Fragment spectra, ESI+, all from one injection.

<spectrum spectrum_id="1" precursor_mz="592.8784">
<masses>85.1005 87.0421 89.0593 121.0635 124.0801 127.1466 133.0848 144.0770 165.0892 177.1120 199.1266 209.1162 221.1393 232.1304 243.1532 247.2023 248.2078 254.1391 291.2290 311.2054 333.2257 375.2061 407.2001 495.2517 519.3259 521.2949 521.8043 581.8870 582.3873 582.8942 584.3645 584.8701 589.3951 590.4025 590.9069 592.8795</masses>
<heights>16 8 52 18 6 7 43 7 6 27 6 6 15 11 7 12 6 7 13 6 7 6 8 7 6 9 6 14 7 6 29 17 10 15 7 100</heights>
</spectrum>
Fragments with one fitting formula: 89.0593 C4H9O2+, 85.1005 C6H13+. Commonly read as 89.0593 (polyethylene glycol unit), though other structures fit. No formula scored well. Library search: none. RT 6.2 min.

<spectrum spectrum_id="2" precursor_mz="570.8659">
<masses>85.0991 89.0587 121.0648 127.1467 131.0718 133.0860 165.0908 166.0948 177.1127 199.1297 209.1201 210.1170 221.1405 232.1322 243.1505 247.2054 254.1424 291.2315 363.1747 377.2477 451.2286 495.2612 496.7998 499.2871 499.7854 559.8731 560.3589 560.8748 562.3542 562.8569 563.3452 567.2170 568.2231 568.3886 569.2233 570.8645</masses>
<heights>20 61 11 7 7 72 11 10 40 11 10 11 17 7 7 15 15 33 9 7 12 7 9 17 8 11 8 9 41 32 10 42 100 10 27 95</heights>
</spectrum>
Fragments with one fitting formula: 165.0908 C10H13O2+, 121.0648 C8H9O+, 89.0587 C4H9O2+. Commonly read as 89.0587 (polyethylene glycol unit), though other structures fit. No formula scored well. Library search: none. RT 6.2 min.

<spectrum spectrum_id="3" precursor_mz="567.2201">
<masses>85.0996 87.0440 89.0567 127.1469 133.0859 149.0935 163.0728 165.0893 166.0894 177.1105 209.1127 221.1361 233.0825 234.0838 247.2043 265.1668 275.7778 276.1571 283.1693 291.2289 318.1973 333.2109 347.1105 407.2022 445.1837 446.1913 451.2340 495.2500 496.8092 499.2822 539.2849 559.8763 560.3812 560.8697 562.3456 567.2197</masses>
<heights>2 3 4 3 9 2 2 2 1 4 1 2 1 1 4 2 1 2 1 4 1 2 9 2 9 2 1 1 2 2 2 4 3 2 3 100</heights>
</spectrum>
Tentatively 10-Deacetylbaccatin III, CC(=O)OC12COC1CC(O)C1(C)C(=O)C(O)C3=C(C)C(O)CC(O)(C(OC(=O)c4ccccc4)C21)C3(C)C (C29H36O10, [M+Na]+). Confidence 0.50. RT 6.2 min.
Fragment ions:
m/z 87.0440 C4H7O2+
m/z 127.1469 C9H19+
m/z 133.0859 C6H13O3+
m/z 149.0935 C8H14NaO+
m/z 163.0728 C8H12NaO2+
m/z 165.0893 C10H13O2+
m/z 177.1105 C8H17O4+
m/z 247.2043 C17H27O+
m/z 318.1973 C23H26O+•
m/z 347.1105 C18H19O7+
m/z 445.1837 C24H29O8+
m/z 446.1913 C24H30O8+•
m/z 567.2197 precursor
Structure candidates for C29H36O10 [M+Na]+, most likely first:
10-Deacetylbaccatin III, CC(=O)OC12COC1CC(O)C1(C)C(=O)C(O)C3=C(C)C(O)CC(O)(C(OC(=O)c4ccccc4)C21)C3(C)C (0.50)
C=C(C)C12OC3(C)OC1C1C(O)C(C)(O)C(O)C4(O)C(O)C(C)=CC4C1(O3)C(C)C2OC(=O)c1ccccc1 (0.05)
not listed (0.45)

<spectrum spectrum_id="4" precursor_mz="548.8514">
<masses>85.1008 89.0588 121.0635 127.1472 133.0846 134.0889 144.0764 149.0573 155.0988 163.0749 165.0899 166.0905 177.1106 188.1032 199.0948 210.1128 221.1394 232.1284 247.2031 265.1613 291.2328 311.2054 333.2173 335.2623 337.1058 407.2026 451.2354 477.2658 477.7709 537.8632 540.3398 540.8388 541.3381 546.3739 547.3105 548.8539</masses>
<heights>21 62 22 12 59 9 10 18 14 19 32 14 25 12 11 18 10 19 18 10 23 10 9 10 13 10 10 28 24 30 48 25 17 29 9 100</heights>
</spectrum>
Fragments with one fitting formula: 144.0764 C5H10N3O2+, 127.1472 C9H19+, 89.0588 C4H9O2+, 85.1008 C6H13+. Commonly read as 89.0588 (polyethylene glycol unit), though other structures fit. No formula scored well. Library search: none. RT 6.2 min.

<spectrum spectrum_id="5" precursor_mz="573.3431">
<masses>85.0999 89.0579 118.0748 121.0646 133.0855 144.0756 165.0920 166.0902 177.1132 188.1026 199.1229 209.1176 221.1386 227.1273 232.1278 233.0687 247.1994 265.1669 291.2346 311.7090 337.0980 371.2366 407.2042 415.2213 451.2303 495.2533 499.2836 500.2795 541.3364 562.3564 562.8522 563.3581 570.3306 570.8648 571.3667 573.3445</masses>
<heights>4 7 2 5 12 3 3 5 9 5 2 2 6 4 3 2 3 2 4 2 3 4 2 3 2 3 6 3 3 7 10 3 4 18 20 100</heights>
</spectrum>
Fragments with one fitting formula: 144.0756 C5H10N3O2+, 133.0855 C6H13O3+, 121.0646 C8H9O+. Commonly read as 133.0855 (polyethylene glycol unit), though other structures fit. No formula scored well. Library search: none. RT 6.2 min.

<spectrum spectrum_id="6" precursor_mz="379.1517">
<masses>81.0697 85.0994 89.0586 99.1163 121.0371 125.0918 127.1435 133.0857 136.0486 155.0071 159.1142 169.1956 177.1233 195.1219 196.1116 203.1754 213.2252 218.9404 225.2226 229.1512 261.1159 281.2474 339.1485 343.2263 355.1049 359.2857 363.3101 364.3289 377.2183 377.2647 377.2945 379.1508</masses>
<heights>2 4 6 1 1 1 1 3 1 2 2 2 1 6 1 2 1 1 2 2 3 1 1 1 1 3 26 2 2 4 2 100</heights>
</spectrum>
Fragments with one fitting formula: 133.0857 C6H13O3+, 99.1163 C7H15+, 81.0697 C6H9+. No formula scored well. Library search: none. RT 6.3 min.

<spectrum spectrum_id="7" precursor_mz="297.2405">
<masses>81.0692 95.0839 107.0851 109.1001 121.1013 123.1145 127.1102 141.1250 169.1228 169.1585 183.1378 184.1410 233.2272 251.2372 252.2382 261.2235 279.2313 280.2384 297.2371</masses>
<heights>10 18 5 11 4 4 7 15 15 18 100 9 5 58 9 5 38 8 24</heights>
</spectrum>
Fragments with one fitting formula: 169.1585 C11H21O+, 81.0692 C6H9+. No formula scored well. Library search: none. RT 6.3 min.

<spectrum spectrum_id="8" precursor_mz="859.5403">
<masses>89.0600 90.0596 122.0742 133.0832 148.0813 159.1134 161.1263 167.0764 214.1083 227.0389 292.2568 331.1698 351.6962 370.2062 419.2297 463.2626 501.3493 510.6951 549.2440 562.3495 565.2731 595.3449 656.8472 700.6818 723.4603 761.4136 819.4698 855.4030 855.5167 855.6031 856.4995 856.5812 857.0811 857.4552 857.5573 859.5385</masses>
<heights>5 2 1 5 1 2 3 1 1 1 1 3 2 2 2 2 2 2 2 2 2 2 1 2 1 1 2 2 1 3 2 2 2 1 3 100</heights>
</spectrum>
Ion formula probably C43H80NaO15+. This scan alone may not settle the call. RT 6.3 min.

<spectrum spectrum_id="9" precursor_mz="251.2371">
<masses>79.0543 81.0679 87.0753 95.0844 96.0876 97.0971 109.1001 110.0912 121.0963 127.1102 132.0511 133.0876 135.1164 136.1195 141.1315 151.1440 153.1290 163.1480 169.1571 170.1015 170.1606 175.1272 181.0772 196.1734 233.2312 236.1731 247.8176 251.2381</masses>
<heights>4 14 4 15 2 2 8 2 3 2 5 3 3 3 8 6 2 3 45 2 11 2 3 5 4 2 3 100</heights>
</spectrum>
Fragments with one fitting formula: 163.1480 C12H19+, 135.1164 C10H15+, 79.0543 C6H7+. No formula scored well. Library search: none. RT 6.3 min.

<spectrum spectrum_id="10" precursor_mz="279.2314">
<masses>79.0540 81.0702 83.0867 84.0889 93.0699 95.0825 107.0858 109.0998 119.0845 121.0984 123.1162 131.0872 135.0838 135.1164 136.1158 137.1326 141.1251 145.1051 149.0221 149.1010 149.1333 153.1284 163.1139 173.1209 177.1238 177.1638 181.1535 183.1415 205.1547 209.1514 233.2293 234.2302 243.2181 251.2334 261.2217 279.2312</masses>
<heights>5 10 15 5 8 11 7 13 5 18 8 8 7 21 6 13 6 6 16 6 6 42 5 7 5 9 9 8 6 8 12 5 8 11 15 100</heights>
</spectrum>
Composition C18H31O2+; not identified further. RT 6.3 min.

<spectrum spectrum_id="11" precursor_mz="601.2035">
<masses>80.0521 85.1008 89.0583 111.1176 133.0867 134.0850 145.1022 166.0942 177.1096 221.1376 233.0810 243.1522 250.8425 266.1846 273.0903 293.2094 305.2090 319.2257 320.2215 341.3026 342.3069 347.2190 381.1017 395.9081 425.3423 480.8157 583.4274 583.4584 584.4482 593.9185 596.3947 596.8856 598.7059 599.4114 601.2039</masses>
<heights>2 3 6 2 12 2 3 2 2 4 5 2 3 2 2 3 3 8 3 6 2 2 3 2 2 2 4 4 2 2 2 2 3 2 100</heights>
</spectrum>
Ion formula probably C32H34NaO10+. This scan alone may not settle the call. RT 6.3 min.

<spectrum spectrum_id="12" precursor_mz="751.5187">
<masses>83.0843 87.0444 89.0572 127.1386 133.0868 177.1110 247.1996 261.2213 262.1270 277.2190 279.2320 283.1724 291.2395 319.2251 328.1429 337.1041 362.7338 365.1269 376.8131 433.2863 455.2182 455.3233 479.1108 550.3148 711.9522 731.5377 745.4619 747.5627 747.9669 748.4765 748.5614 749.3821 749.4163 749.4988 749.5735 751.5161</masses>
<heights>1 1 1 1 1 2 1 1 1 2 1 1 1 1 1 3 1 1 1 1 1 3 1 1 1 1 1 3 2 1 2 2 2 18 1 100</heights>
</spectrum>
Ion formula probably C37H76NaO13+. Another ion of the same compound would help confirm this. RT 6.3 min.

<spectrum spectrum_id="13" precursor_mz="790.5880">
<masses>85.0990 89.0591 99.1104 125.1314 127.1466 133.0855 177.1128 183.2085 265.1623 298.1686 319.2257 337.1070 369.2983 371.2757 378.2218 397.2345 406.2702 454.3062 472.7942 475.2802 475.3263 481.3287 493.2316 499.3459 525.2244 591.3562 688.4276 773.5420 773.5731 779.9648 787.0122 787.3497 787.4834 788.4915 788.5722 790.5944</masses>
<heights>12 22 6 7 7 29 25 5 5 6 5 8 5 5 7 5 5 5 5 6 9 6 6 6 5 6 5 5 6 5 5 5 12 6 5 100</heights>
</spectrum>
Fragments with one fitting formula: 133.0855 C6H13O3+, 125.1314 C9H17+, 89.0591 C4H9O2+. Commonly read as 133.0855 (polyethylene glycol unit), 89.0591 (polyethylene glycol unit), though other structures fit. No formula scored well. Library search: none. RT 6.3 min.

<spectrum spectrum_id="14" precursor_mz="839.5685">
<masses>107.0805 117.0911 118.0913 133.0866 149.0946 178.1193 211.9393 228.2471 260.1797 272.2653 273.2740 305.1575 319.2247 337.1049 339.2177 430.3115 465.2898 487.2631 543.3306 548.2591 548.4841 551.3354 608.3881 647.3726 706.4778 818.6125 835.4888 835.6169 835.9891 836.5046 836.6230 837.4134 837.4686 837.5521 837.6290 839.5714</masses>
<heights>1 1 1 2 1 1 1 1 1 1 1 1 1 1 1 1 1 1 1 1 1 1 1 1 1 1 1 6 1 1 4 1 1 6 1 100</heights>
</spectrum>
Ion formula probably C41H84NaO15+. Another ion of the same compound would help confirm this. RT 6.4 min.

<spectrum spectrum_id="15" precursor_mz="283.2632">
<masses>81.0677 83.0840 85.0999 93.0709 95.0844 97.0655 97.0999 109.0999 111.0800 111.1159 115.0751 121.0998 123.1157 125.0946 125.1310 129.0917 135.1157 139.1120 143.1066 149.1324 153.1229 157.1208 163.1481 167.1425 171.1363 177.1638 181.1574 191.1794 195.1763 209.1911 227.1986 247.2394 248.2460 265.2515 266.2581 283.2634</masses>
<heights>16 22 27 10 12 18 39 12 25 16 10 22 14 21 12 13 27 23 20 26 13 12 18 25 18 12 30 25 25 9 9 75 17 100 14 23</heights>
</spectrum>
Likely formula C18H34O2 ([M+H]+, ion C18H35O2+). This scan alone may not settle the call. Confidence 0.73. RT 6.4 min.
Fragment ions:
m/z 85.0999 C6H13+
m/z 95.0844 C7H11+
m/z 97.0999 C7H13+
m/z 109.0999 C8H13+
m/z 111.0800 C7H11O+
m/z 111.1159 C8H15+
m/z 115.0751 C6H11O2+
m/z 121.0998 C9H13+
m/z 123.1157 C9H15+
m/z 125.0946 C8H13O+
m/z 125.1310 C9H17+
m/z 135.1157 C10H15+
m/z 139.1120 C9H15O+
m/z 143.1066 C8H15O2+
m/z 149.1324 C11H17+
m/z 157.1208 C9H17O2+
m/z 167.1425 C11H19O+
m/z 171.1363 C10H19O2+
m/z 181.1574 C12H21O+
m/z 265.2515 C18H33O+
m/z 283.2634 precursor

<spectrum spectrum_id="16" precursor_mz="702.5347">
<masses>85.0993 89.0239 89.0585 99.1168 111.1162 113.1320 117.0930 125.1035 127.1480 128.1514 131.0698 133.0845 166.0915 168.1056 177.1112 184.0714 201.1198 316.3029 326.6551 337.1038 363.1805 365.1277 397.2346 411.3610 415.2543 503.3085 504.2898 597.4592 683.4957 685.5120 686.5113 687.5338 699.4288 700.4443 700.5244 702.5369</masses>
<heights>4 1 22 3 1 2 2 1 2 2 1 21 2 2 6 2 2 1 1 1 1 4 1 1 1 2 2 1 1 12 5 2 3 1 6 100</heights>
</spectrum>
Ion formula probably C35H76NO12+. Class: Organooxygen compounds. This scan alone may not settle the call. Confidence 0.80. RT 6.4 min.
Fragment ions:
m/z 89.0239 C3H5O3+
m/z 89.0585 C4H9O2+
m/z 99.1168 C7H15+
m/z 111.1162 C8H15+
m/z 113.1320 C8H17+
m/z 127.1480 C9H19+
m/z 131.0698 C6H11O3+
m/z 133.0845 C6H13O3+
m/z 177.1112 C8H17O4+
m/z 702.5369 precursor
Structure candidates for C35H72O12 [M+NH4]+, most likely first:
CCCCCCCCCCCCCOCCOCCOCCOCCOCCOCCOCCOCCOCCOCCOCCO (0.14)
not listed (0.86)

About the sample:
Sample origin: Homo sapiens
Acquired on: maXis
Study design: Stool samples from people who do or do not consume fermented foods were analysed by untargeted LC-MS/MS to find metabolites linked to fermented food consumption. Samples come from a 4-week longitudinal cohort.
Run details: material: feces
Title: Danone fermentation study
